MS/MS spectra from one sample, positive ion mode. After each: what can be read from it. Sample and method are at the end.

{"spectrum": "S1", "z": "1+", "precursor_mz": 193.1341, "mz_values": [193.134, 148.076, 74.060, 91.054, 175.087, 178.111, 165.103, 135.081, 176.071, 70.065, 164.107, 148.112, 82.065, 133.065, 166.087, 147.081, 84.081, 161.071, 176.107, 107.049, 105.070, 150.092], "intensity_values": [100, 10, 3, 2, 2, 2, 2, 2, 1, 1, 1, 1, 1, 1, 1, 1, 1, 1, 1, 1, 1, 1], "assignment": ["C11H17N2O+ (precursor)", "C9H10NO+ (loss of C2H7N)", "C3H8NO+", "C7H7+", "", "C10H14N2O+•", "C9H13N2O+ (loss of C2H4)", "C9H11O+ (loss of C2H6N2)", "", "C4H8N+", "C10H14NO+ (loss of CH3N)", "C10H14N+ (loss of CH3NO)", "C5H8N+", "C9H9O+ (loss of C2H8N2)", "", "C10H11O+ (loss of CH6N2)", "C5H10N+", "", "C11H14NO+ (loss of NH3)", "C7H7O+ (loss of C4H10N2)", "C8H9+ (loss of C3H8N2O)", "C9H12NO+ (loss of C2H5N)"]}
Call: Tentative composition C11H17N2O+. Eluted at 2.5 min.

{"spectrum": "S2", "z": "1+", "precursor_mz": 492.2460, "mz_values": [136.076, 223.108, 70.066, 60.045, 225.124, 86.097, 197.129, 181.097, 205.098, 137.080, 177.103, 120.081, 86.060, 72.081, 188.072, 294.146, 312.156, 251.103, 127.087, 129.102], "intensity_values": [100, 23, 14, 10, 10, 8, 8, 8, 7, 5, 4, 4, 3, 3, 3, 3, 3, 2, 2, 2], "assignment": ["C8H10NO+", "C11H15N2O3+", "C4H8N+", "C2H6NO+", "C11H17N2O3+", "C5H12N+", "C10H17N2O2+", "C9H13N2O2+", "C11H13N2O2+", "", "C10H13N2O+", "", "", "", "", "", "", "", "", ""]}
Call: Tentative composition C23H34N5O7+. Eluted at 2.5 min.

{"spectrum": "S3", "z": "1+", "precursor_mz": 179.1183, "mz_values": [179.119, 162.128, 137.097, 84.081, 136.113, 151.123, 120.081, 162.092, 123.056, 134.097, 150.079, 152.107, 70.065, 161.096, 123.092, 136.076, 106.065, 137.107, 94.065, 125.071, 138.092, 150.091], "intensity_values": [100, 14, 6, 5, 4, 4, 4, 4, 3, 3, 3, 3, 2, 2, 2, 2, 2, 2, 1, 1, 1, 1], "assignment": ["C10H15N2O+ (precursor)", "", "C9H13O+ (loss of CH2N2)", "C5H10N+ (loss of C5H5NO)", "C9H14N+ (loss of HNCO)", "C9H15N2+ (loss of CO)", "C8H10N+ (loss of C2H5NO)", "C10H12NO+ (loss of NH3)", "C6H7N2O+ (loss of C4H8)", "C9H12N+ (loss of CH3NO)", "C8H10N2O+•", "C9H14NO+ (loss of HCN)", "C4H8N+", "", "", "C8H10NO+ (loss of C2H5N)", "C7H8N+ (loss of C3H7NO)", "C8H13N2+ (loss of C2H2O)", "C6H8N+ (loss of C4H7NO)", "C6H9N2O+ (loss of C4H6)", "C8H12NO+ (loss of C2H3N)", "C9H12NO+ (loss of CH3N)"]}
Call: Ion formula C10H15N2O+; adduct and structure open. Eluted at 2.6 min.

{"spectrum": "S4", "z": "1+", "precursor_mz": 199.1446, "mz_values": [124.040, 97.065, 123.081, 115.076, 137.097, 95.086, 155.107, 109.101, 113.060, 167.107, 123.091, 142.050, 96.045, 120.081, 101.060, 69.070, 183.103, 123.068, 165.092, 184.134, 57.034, 119.086], "intensity_values": [100, 48, 40, 38, 24, 20, 18, 18, 15, 13, 12, 12, 11, 11, 11, 11, 11, 10, 10, 10, 9, 9], "assignment": ["", "C6H9O+", "", "C6H11O2+ (loss of C4H8N2)", "C9H13O+ (loss of CH6N2O)", "C7H11+", "C9H15O2+ (loss of CH4N2)", "C8H13+ (loss of C2H6N2O2)", "C6H9O2+ (loss of C4H10N2)", "", "", "", "C5H6NO+", "C8H10N+ (loss of C2H9NO2)", "C5H9O2+ (loss of C5H10N2)", "C5H9+", "", "", "", "", "C3H5O+", "C9H11+ (loss of CH8N2O2)"]}
Call: Ion formula C10H19N2O2+; adduct and structure open. Likely class: Carboxylic acids and derivatives. This scan alone may not settle the call. Eluted at 2.6 min.

{"spectrum": "S5", "z": "1+", "precursor_mz": 175.1234, "mz_values": [175.124, 147.092, 148.076, 97.065, 132.081, 158.061, 120.081, 130.066, 158.097, 143.002, 111.080, 118.065, 163.188], "intensity_values": [100, 4, 3, 3, 2, 2, 2, 2, 1, 1, 1, 1, 1], "assignment": ["C11H15N2+ (precursor)", "C9H11N2+ (loss of C2H4)", "", "", "C9H10N+ (loss of C2H5N)", "", "C8H10N+ (loss of C3H5N)", "C9H8N+ (loss of C2H7N)", "C11H12N+ (loss of NH3)", "", "", "C8H8N+ (loss of C3H7N)", ""]}
Call: Ion C11H15N2+, likely [M+H]+ of C11H14N2; structure open. Eluted at 2.6 min.
Chance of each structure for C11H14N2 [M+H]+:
1,2,3,5,6,7-hexahydrodicyclopenta[b,e]pyridin-8-amine, Nc1c2c(nc3c1CCC3)CCC2 (38%)
2,3,4,4a,9,9a-hexahydro-1H-pyrido[3,4-b]indole, c1ccc2c(c1)NC1CNCCC21 (5%)
spiro[1,2-dihydroindole-3,3'-pyrrolidine], c1ccc2c(c1)NCC21CCNC1 (3%)
none of these (54%)

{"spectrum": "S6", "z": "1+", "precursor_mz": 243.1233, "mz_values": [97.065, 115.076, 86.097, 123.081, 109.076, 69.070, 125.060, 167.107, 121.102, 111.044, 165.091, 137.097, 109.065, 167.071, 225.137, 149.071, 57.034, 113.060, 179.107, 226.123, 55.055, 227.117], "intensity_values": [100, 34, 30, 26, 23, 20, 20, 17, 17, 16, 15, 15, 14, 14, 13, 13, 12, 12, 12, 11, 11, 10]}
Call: Mass differences fit CH2O2 + H2O to 179.107, C6H10O4 to 97.065. By mass alone: 137.097 C9H13O+, 125.060 C7H9O2+, 121.102 C9H13+, 115.076 C6H11O2+, 113.060 C6H9O2+, 111.044 C6H7O2+, 109.076 C6H9N2+, 109.065 C7H9O+, 97.065 C6H9O+, 86.097 C5H12N+, 69.070 C5H9+, 57.034 C3H5O+, 55.055 C4H7+. Often a marker: 86.097 (leucine or isoleucine immonium); isomers are possible. Formula: undetermined. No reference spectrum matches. Eluted at 2.6 min.

{"spectrum": "S7", "z": "1+", "precursor_mz": 141.1026, "mz_values": [141.102, 113.964, 98.060, 95.086, 72.081, 85.040, 69.034, 85.029, 123.081, 72.937, 99.081, 55.055, 56.943, 98.097, 81.070, 58.065, 70.065, 131.974, 83.050, 84.044, 73.056, 90.948], "intensity_values": [100, 26, 14, 12, 12, 10, 10, 10, 9, 6, 5, 4, 4, 4, 4, 3, 3, 3, 3, 2, 2, 2], "assignment": ["C7H13N2O+ (precursor)", "", "C5H8NO+ (loss of C2H5N)", "", "C4H10N+ (loss of C3H3NO)", "C3H5N2O+ (loss of C4H8)", "C4H5O+ (loss of C3H8N2)", "", "", "", "C6H11O+ (loss of CH2N2)", "C4H7+ (loss of C3H6N2O)", "", "C6H12N+ (loss of HNCO)", "C6H9+ (loss of CH4N2O)", "C3H8N+ (loss of C4H5NO)", "C4H8N+ (loss of C3H5NO)", "", "C5H7O+ (loss of C2H6N2)", "C4H6NO+ (loss of C3H7N)", "", ""]}
Call: Ion C7H13N2O+, likely [M+H]+ of C7H12N2O; structure open. Eluted at 2.6 min.

{"spectrum": "S8", "z": "1+", "precursor_mz": 318.1920, "mz_values": [70.066, 225.112, 97.065, 115.076, 169.086, 101.060, 109.065, 137.097, 179.107, 139.076, 123.081, 120.081, 99.044, 125.060, 111.081, 111.044, 141.092, 207.103, 265.143, 113.060, 127.076, 86.097], "intensity_values": [100, 52, 43, 42, 41, 37, 33, 26, 26, 25, 25, 23, 19, 17, 17, 16, 13, 12, 11, 11, 10, 10], "assignment": ["", "C12H17O4+ (loss of C3H11NO2)", "C6H9O+", "C6H11O2+", "C9H13O3+", "C5H9O2+", "C7H9O+", "C9H13O+", "", "C8H11O2+", "", "", "C5H7O2+", "C7H9O2+", "C7H11O+", "C6H7O2+", "C8H13O2+", "C12H15O3+", "C15H21O4+ (loss of 2 H2O + NH3)", "C6H9O2+", "C7H11O2+", ""]}
Call: Tentative composition C15H28NO6+. This scan alone may not settle the call. Eluted at 2.6 min.

{"spectrum": "S9", "z": "1+", "precursor_mz": 520.3341, "mz_values": [89.060, 133.086, 70.066, 87.044, 101.071, 177.102, 86.097, 120.081, 136.076, 90.063, 299.172, 132.102, 193.098, 314.307, 333.011, 336.217, 297.779, 197.179, 86.060, 223.883], "intensity_values": [100, 55, 12, 10, 10, 7, 7, 7, 6, 4, 4, 3, 3, 2, 2, 2, 2, 2, 2, 2], "assignment": ["C4H9O2+ from *CCOCCO", "C6H13O3+ from *CCOCCOCCO", "", "C4H7O2+", "", "", "", "", "", "", "", "", "", "", "", "", "", "", "", ""]}
Call: [M+NH4]+ of C22H46O12, probably undecaethylene glycol, OCCOCCOCCOCCOCCOCCOCCOCCOCCOCCOCCO. Likely class: Organooxygen compounds. Eluted at 2.7 min.
Chance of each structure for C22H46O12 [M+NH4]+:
undecaethylene glycol, OCCOCCOCCOCCOCCOCCOCCOCCOCCOCCOCCO (79%)
none of these (21%)

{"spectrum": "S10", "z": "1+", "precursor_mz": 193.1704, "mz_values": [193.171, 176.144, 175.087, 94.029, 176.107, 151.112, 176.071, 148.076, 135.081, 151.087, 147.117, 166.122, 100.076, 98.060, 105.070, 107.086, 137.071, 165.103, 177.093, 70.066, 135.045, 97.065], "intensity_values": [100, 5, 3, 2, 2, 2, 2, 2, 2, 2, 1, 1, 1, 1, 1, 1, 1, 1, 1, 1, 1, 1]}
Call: Tentative composition C12H21N2+. This spectrum alone may not be enough to confirm it. Eluted at 2.7 min.

{"spectrum": "S11", "z": "1+", "precursor_mz": 364.1979, "mz_values": [120.081, 101.060, 97.065, 115.076, 145.050, 111.044, 85.029, 169.086, 70.066, 121.085, 109.065, 103.039, 123.081, 59.050, 99.044, 125.060, 129.103, 73.065, 86.097, 57.034, 165.103, 139.076], "intensity_values": [100, 33, 32, 21, 20, 17, 17, 16, 16, 15, 15, 14, 13, 12, 11, 8, 7, 7, 6, 5, 5, 5], "assignment": ["", "C5H9O2+", "C6H9O+", "C6H11O2+", "C6H9O4+", "C6H7O2+", "C4H5O2+", "C9H13O3+", "", "", "C7H9O+", "C4H7O3+", "", "C3H7O+", "C5H7O2+", "C7H9O2+", "", "C4H9O+", "", "C3H5O+", "", "C8H11O2+"]}
Call: Tentative composition C16H30NO8+. This scan alone may not settle the call. Eluted at 2.7 min.

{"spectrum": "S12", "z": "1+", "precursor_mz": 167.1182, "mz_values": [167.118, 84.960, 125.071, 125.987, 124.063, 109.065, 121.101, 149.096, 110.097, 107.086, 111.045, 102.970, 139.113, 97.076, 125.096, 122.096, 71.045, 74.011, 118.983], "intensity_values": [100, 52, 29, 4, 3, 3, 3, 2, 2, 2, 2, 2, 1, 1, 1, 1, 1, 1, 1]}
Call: Ion formula C9H15N2O+; adduct and structure open. Eluted at 2.7 min.

{"spectrum": "S13", "z": "1+", "precursor_mz": 183.1021, "mz_values": [123.081, 113.964, 95.086, 113.060, 99.092, 137.096, 165.091, 141.959, 119.086, 125.060, 154.123, 101.950, 72.938, 159.970, 131.975, 147.081, 150.092, 124.085, 86.096, 164.107, 109.102, 166.123], "intensity_values": [100, 81, 32, 26, 23, 22, 22, 20, 15, 14, 14, 11, 11, 10, 10, 10, 10, 9, 9, 8, 8, 8], "assignment": ["", "", "C7H11+ (loss of C3H4O3)", "C6H9O2+ (loss of C4H6O)", "", "C9H13O+ (loss of CH2O2)", "C10H13O2+ (loss of H2O)", "", "C9H11+ (loss of CH2O2 + H2O)", "C7H9O2+ (loss of C3H6O)", "", "", "", "", "", "C10H11O+ (loss of 2 H2O)", "", "", "", "", "C8H13+ (loss of C2H2O3)", ""]}
Call: Ion C10H15O3+, likely [M+H]+ of C10H14O3; structure open. Eluted at 2.7 min.

{"spectrum": "S14", "z": "1+", "precursor_mz": 260.1497, "mz_values": [169.086, 131.050, 101.060, 109.065, 99.081, 217.098, 123.081, 97.065, 113.060, 127.076, 121.101, 189.103, 167.107, 227.128, 70.066, 108.045, 95.086, 111.081, 139.112, 59.050, 120.081, 185.081], "intensity_values": [100, 86, 58, 37, 36, 28, 27, 27, 24, 22, 21, 20, 20, 18, 15, 13, 12, 11, 11, 10, 9, 9], "assignment": ["C9H13O3+ (loss of C3H9NO2)", "C9H7O+", "C5H9O2+", "C7H9O+", "C6H11O+", "", "", "C6H9O+", "C6H9O2+", "C7H11O2+", "C9H13+", "", "C10H15O2+ (loss of C2H7NO3)", "", "", "", "C7H11+", "C7H11O+", "C9H15O+", "C3H7O+", "", "C9H13O4+ (loss of C3H9NO)"]}
Call: Ion C12H22NO5+, likely [M+NH4]+ of C12H18O5; structure open. Eluted at 2.7 min.

{"spectrum": "S15", "z": "1+", "precursor_mz": 292.1765, "mz_values": [131.071, 97.065, 86.097, 169.086, 179.119, 109.065, 59.050, 115.076, 101.060, 123.081, 99.044, 122.097, 113.060, 111.044, 95.086, 111.080, 121.102, 125.060, 105.070, 70.066, 170.089, 55.055], "intensity_values": [100, 96, 80, 75, 75, 67, 54, 47, 45, 45, 42, 35, 27, 25, 19, 18, 17, 17, 16, 16, 15, 15], "assignment": ["C6H11O3+", "C6H9O+", "", "", "", "C7H9O+", "C3H7O+", "C6H11O2+", "C5H9O2+", "", "C5H7O2+", "", "C6H9O2+", "C6H7O2+", "C7H11+", "C7H11O+", "C9H13+", "C7H9O2+", "C8H9+", "", "", "C4H7+"]}
Call: Tentative composition C13H26NO6+. Eluted at 2.7 min.

{"spectrum": "S16", "z": "1+", "precursor_mz": 306.1923, "mz_values": [169.086, 123.081, 97.065, 183.102, 101.060, 111.081, 99.044, 70.066, 115.075, 93.070, 121.102, 125.060, 129.103, 113.060, 109.065, 95.086, 111.044, 165.091, 141.092, 131.071, 119.086, 211.098], "intensity_values": [100, 65, 58, 48, 46, 33, 33, 28, 26, 24, 24, 20, 19, 19, 17, 17, 17, 15, 15, 15, 14, 12], "assignment": ["", "", "C6H9O+", "", "C5H9O2+", "C7H11O+", "C5H7O2+", "C4H8N+", "C6H11O2+", "C7H9+", "C9H13+", "C7H9O2+", "", "C6H9O2+", "C7H9O+", "C7H11+", "C6H7O2+", "C10H13O2+", "C8H13O2+", "C6H11O3+", "C9H11+", "C11H15O4+ (loss of C3H13NO2)"]}
Call: Ion formula C14H28NO6+; adduct and structure open. This ion alone may not settle the call. Eluted at 2.8 min.

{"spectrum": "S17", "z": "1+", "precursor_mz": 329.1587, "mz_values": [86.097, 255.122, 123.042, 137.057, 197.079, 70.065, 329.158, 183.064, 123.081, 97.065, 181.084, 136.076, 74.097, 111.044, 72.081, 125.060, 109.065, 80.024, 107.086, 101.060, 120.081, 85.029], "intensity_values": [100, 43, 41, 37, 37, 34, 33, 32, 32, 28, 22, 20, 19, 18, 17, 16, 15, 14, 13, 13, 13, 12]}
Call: By mass alone: 136.076 C8H10NO+, 125.060 C7H9O2+, 120.081 C8H10N+, 111.044 C6H7O2+, 109.065 C7H9O+, 107.086 C8H11+, 101.060 C5H9O2+, 97.065 C6H9O+, 86.097 C5H12N+, 85.029 C4H5O2+, 74.097 C4H12N+, 72.081 C4H10N+, 70.065 C4H8N+. Often a marker: 136.076 (tyrosine immonium), 86.097 (leucine or isoleucine immonium), 70.065 (proline immonium); isomers are possible. Formula: undetermined. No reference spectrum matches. Eluted at 2.8 min.

{"spectrum": "S18", "z": "1+", "precursor_mz": 187.0872, "mz_values": [187.087, 109.040, 109.065, 111.081, 81.070, 127.076, 125.097, 123.081, 81.045, 153.092, 145.077, 69.045, 127.051, 169.086, 110.069, 111.044, 141.091, 113.060, 97.065, 85.065, 131.050, 88.076], "intensity_values": [100, 54, 28, 14, 11, 10, 10, 9, 8, 6, 5, 5, 4, 3, 3, 3, 3, 3, 3, 3, 2, 2], "assignment": ["C11H11N2O+ (precursor)", "C5H5N2O+ (loss of C6H6)", "C7H9O+ (loss of C4H2N2)", "", "", "", "", "", "C4H5N2+", "", "C9H9N2+ (loss of C2H2O)", "C3H5N2+", "", "", "", "", "", "", "", "", "C9H7O+ (loss of C2H4N2)", ""]}
Call: Ion C11H11N2O+, likely [M+H]+ of C11H10N2O; structure open. Eluted at 2.8 min.

{"spectrum": "S19", "z": "1+", "precursor_mz": 217.0977, "mz_values": [217.098, 201.113, 155.107, 113.060, 183.102, 137.097, 123.081, 97.065, 165.091, 172.076, 105.070, 111.044, 155.070, 173.081, 56.050, 131.050, 109.102, 111.081, 189.102, 71.050, 200.071, 200.107], "intensity_values": [100, 16, 15, 15, 12, 10, 9, 7, 6, 6, 5, 5, 4, 4, 4, 4, 3, 3, 3, 3, 3, 3], "assignment": ["C12H13N2O2+ (precursor)", "", "", "C6H9O2+", "", "", "", "C6H9O+", "", "C11H10NO+ (loss of CH3NO)", "C8H9+", "C6H7O2+", "", "", "C3H6N+", "C9H7O+ (loss of C3H6N2O)", "", "", "C11H13N2O+ (loss of CO)", "C4H7O+", "C12H10NO2+ (loss of NH3)", ""]}
Call: Ion C12H13N2O2+, likely [M+H]+ of C12H12N2O2; structure open. Eluted at 2.8 min.

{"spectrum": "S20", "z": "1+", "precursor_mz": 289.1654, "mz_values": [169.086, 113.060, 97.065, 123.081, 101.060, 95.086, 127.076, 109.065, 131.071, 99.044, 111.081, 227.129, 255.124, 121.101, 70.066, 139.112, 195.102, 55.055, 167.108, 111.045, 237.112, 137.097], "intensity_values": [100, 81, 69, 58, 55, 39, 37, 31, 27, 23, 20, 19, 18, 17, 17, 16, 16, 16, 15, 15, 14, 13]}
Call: By mass alone: 167.108 C10H15O2+, 139.112 C9H15O+, 137.097 C9H13O+, 131.071 C6H11O3+, 127.076 C7H11O2+, 121.101 C9H13+, 113.060 C6H9O2+, 111.081 C7H11O+, 111.045 C6H7O2+, 109.065 C7H9O+, 101.060 C5H9O2+, 99.044 C5H7O2+, 97.065 C6H9O+, 95.086 C7H11+, 70.066 C4H8N+, 55.055 C4H7+. Often a marker: 70.066 (proline immonium); isomers are possible. Formula: undetermined. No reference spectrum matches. Eluted at 2.8 min.

{"spectrum": "S21", "z": "1+", "precursor_mz": 152.1073, "mz_values": [152.107, 128.020, 96.044, 124.076, 110.060, 111.081, 93.070, 100.024, 110.009, 107.086, 59.073, 130.017, 129.021, 124.113, 109.065, 86.993, 79.055, 111.010, 109.101, 101.025, 82.014, 134.096], "intensity_values": [100, 14, 12, 12, 12, 9, 8, 7, 5, 5, 4, 4, 4, 4, 3, 3, 3, 3, 3, 3, 3, 3], "assignment": ["C9H14NO+ (precursor)", "", "C5H6NO+ (loss of C4H8)", "C7H10NO+ (loss of C2H4)", "C6H8NO+ (loss of C3H6)", "C7H11O+ (loss of C2H3N)", "C7H9+ (loss of C2H5NO)", "", "", "C8H11+ (loss of CH3NO)", "", "", "", "C8H14N+ (loss of CO)", "C7H9O+ (loss of C2H5N)", "", "C6H7+ (loss of C3H7NO)", "", "C8H13+ (loss of HNCO)", "", "", "C9H12N+ (loss of H2O)"]}
Call: Ion formula C9H14NO+; adduct and structure open. Eluted at 2.9 min.

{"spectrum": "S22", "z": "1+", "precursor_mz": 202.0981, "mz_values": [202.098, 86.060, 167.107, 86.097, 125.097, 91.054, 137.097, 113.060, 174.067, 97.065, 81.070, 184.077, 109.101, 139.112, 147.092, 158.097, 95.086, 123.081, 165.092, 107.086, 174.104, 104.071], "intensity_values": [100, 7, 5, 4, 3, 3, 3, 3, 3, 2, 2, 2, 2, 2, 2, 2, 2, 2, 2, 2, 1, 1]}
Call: Mass differences fit CO to 174.104, C2H4 to 174.067. By mass alone: 165.092 C10H13O2+, 158.097 C11H12N+, 147.092 C9H11N2+, 139.112 C9H15O+, 137.097 C9H13O+, 125.097 C8H13O+, 109.101 C8H13+, 107.086 C8H11+, 97.065 C6H9O+, 95.086 C7H11+, 91.054 C7H7+, 86.097 C5H12N+, 86.060 C4H8NO+, 81.070 C6H9+. Often a marker: 91.054 (benzyl or tropylium), 86.097 (leucine or isoleucine immonium); isomers are possible. Formula: undetermined. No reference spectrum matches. Eluted at 2.9 min.

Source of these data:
Source: Homo sapiens
Instrument: Q Exactive
Study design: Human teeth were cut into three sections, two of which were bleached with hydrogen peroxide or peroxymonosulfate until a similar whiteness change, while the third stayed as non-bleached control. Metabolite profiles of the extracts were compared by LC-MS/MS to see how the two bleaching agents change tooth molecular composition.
Sample metadata: treatment: peroxymonosulfate bleaching; method: C18 LC-MS/MS positive mode DDA, Q Exactive; material: tooth crown (enamel and dentin)
Title: phase 3 300 human teeth samples
Repository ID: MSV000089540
